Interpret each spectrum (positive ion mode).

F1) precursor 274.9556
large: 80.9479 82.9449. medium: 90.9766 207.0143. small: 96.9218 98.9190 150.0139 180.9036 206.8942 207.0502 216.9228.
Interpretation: Likely inorganic or metal-containing ion. It comes off at 0.2 min.

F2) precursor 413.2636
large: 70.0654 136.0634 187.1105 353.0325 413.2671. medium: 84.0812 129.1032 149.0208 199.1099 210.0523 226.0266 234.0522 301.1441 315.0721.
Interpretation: Low-mass fragments fit 84.0812 C5H10N+, 70.0654 C4H8N+. It comes off at 0.4 min.

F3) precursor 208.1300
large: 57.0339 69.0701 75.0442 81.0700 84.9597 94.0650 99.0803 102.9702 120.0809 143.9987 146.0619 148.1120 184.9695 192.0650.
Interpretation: Low-mass fragments fit 81.0700 C6H9+, 75.0442 C3H7O2+, 69.0701 C5H9+, 57.0339 C3H5O+. It comes off at 0.6 min.

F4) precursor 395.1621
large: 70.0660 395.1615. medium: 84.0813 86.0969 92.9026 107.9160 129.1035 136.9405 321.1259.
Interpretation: Low-mass fragments fit 86.0969 C5H12N+, 84.0813 C5H10N+, 70.0660 C4H8N+. It comes off at 1.5 min.

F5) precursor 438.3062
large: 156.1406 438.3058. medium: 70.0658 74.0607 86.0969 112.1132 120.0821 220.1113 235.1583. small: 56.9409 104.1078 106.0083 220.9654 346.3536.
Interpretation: Low-mass fragments fit 104.1078 C5H14NO+, 86.0969 C5H12N+, 74.0607 C3H8NO+, 70.0658 C4H8N+. It comes off at 2.1 min.

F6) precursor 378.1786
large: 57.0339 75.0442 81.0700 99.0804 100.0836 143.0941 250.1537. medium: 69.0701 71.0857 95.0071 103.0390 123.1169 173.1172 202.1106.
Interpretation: Low-mass fragments fit 123.1169 C9H15+, 103.0390 C4H7O3+, 81.0700 C6H9+, 75.0442 C3H7O2+, 71.0857 C5H11+, 69.0701 C5H9+, 57.0339 C3H5O+. It comes off at 2.3 min.

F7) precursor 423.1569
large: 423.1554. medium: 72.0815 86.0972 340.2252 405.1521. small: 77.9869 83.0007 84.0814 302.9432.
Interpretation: Low-mass fragments fit 86.0972 C5H12N+, 84.0814 C5H10N+, 72.0815 C4H10N+. It comes off at 2.3 min.

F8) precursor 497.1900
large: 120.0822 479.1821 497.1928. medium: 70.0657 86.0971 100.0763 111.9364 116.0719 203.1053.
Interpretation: Ion formula probably C24H30N2NaO8+. This ion alone may not settle the call. It comes off at 2.3 min.

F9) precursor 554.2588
large: 116.0706 [C5H10NO2+] 120.0808 [C8H10N+] 177.1020 [C10H13N2O+] 203.1030 [C8H15N2O4+]. medium: 70.0656 [C4H8N+] 121.0855 205.1003 [C16H13+] 235.1117 [C17H15O+] 439.2013. small: 207.1147 213.0900 267.7356 352.1707 [C25H22NO+] 490.1329.
Interpretation: Likely formula C28H35N5O7 ([M+H]+, ion C28H36N5O7+). Likely class: Polypeptides. It comes off at 2.5 min.
Ranked candidates for C28H35N5O7 [M+H]+: NCC(=O)NC(Cc1ccccc1)C(=O)NC(Cc1ccccc1)C(=O)NC(CO)C(=O)N1CCCC1C(=O)O (in silico), p=4% | NCC(=O)NC(Cc1ccccc1)C(=O)NC(CO)C(=O)NC(Cc1ccccc1)C(=O)N1CCCC1C(=O)O (in silico), p=3% | NC(Cc1ccccc1)C(=O)NC(CO)C(=O)NC(Cc1ccccc1)C(=O)NCC(=O)N1CCCC1C(=O)O (in silico), p=3% | something else, p=90%

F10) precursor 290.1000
large: 201.0548 [C12H9O3+]. medium: 202.0612 267.0585. small: 90.9766 94.9053 97.9763 101.8604 115.0548 141.0928 143.0504 171.0461 200.8719 279.0767 285.0666.
Interpretation: Ion formula probably C15H16NO5+. It comes off at 3.3 min.

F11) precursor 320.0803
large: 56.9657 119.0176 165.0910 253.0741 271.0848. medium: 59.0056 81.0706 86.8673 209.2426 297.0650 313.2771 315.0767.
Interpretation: Likely metal adduct ion. It comes off at 3.7 min.

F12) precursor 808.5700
large: 86.0964 [C5H12N+] 184.0734 [C5H15NO4P+]. medium: 70.0654 [C4H8N+] 84.0808 [C5H10N+] 120.0808 [C8H10N+] 129.1023 146.9818 185.0794. small: 60.0451 72.0816 74.0608 84.0445 [C4H6NO+] 124.9998 [C2H6O4P+] 184.0504.
Interpretation: [M+H]+ of C42H82NO11P; a weak lead is CCCCCCCCCCCCCCCC(=O)OCC(COP(=O)([O-])OCC[N+](C)(C)C)OC(=O)CCCCCCCC1OOC(CCCCCCCC)O1 or something close to it. It comes off at 4.0 min.

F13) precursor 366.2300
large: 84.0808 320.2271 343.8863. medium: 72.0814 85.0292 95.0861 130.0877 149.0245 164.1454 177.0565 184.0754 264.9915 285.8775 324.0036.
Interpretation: Low-mass fragments fit 95.0861 C7H11+, 85.0292 C4H5O2+, 84.0808 C5H10N+, 72.0814 C4H10N+. It comes off at 4.2 min.

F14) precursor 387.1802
large: 105.0699 [C8H9+] 229.1081 [C11H17O5+]. medium: 106.0732 121.0648 [C8H9O+] 230.1145 231.1233 [C11H19O5+]. small: 85.0292 106.0665 108.0456 156.0132 232.1265.
Interpretation: Likely formula C22H26O6 ([M+H]+, ion C22H27O6+). It comes off at 4.4 min.
Ranked candidates for C22H26O6 [M+H]+: Cc1ccc(C2OC3COC(c4ccc(C)cc4)OC3C(C(O)CO)O2)cc1, p=51% | Cc1ccc(C2OCC(C3OC(c4ccc(C)cc4)OC3C(O)CO)O2)cc1, p=5% | Cc1ccc(C2OCC(C(O)C(O)C3COC(c4ccc(C)cc4)O3)O2)cc1, p=4% | something else, p=40%

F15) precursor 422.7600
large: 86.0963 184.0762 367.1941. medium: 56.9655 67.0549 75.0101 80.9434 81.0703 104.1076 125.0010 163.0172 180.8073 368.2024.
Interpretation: Low-mass fragments fit 104.1076 C5H14NO+, 86.0963 C5H12N+, 81.0703 C6H9+, 67.0549 C5H7+. It comes off at 4.7 min.

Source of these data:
Source: Homo sapiens
Instrument: Q Exactive
Preparation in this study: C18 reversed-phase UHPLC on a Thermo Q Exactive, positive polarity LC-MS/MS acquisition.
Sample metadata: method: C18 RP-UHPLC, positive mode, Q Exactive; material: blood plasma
Study: ONR HumanStudy
Tags: Sleep
Repository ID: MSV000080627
